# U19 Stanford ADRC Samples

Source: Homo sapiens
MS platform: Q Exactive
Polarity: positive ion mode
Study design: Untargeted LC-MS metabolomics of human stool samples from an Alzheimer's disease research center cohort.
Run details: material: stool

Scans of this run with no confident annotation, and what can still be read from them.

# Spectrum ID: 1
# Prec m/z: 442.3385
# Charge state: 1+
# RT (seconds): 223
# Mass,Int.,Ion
57.0340,6.7,C3H5O+
59.0496,100.0,C3H7O+
60.0530,3.8,
99.0805,3.7,
117.0912,31.5,C6H13O2+
121.0756,5.0,
175.1331,10.2,C9H19O3+
233.1753,3.3,
Call: [M+NH4]+ of C21H44O8, probably PPG (7), CC(O)COC(C)COC(C)COC(C)COC(C)COC(C)COC(C)CO. Likely class: Organooxygen compounds. (p = 0.70).
Chance of each structure for C21H44O8 [M+NH4]+: PPG (7), CC(O)COC(C)COC(C)COC(C)COC(C)COC(C)COC(C)CO 0.70 | CC(O)COCC(C)OCC(C)OCC(C)OCC(C)OCC(C)OCC(C)O 0.05 | none of these 0.25

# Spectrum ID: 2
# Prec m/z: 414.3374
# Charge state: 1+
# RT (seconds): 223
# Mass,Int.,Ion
71.0495,8.9,C4H7O+
81.0701,13.3,C6H9+
85.0649,11.7,C5H9O+
93.0700,11.6,C7H9+
95.0856,15.3,C7H11+
99.0441,12.5,C5H7O2+
107.0857,21.2,C8H11+
109.0648,10.2,C7H9O+
111.0806,9.4,C7H11O+
121.1012,10.1,C9H13+
123.0807,10.6,C8H11O+
125.0964,17.7,C8H13O+
133.1016,11.9,C10H13+
149.0961,10.6,C10H13O+
151.1122,10.1,C10H15O+
168.1021,13.0,C9H14NO2+
290.1389,10.1,
414.3371,100.0,C27H44NO2+ (precursor)
Call: Ion formula probably C27H44NO2+. Another ion of the same compound would help confirm this. (p = 0.86)

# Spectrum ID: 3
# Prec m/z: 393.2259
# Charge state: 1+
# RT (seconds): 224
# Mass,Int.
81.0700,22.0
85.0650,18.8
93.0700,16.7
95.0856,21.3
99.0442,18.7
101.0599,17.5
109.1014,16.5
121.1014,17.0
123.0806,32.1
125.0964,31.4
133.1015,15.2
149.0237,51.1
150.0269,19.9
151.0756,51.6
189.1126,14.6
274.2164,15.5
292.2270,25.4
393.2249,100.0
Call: Formula candidates: C22H33O6+ (score 0.62, explains 85%). If C22H33O6+: fragments: 189.1126 C9H17O4+, 151.0756 C9H11O2+, 149.0237 C8H5O3+, 133.1015 C10H13+, 125.0964 C8H13O+, 123.0806 C8H11O+, 121.1014 C9H13+, 109.1014 C8H13+, 101.0599 C5H9O2+, 99.0442 C5H7O2+, 95.0856 C7H11+, 93.0700 C7H9+, 85.0650 C5H9O+, 81.0700 C6H9+.
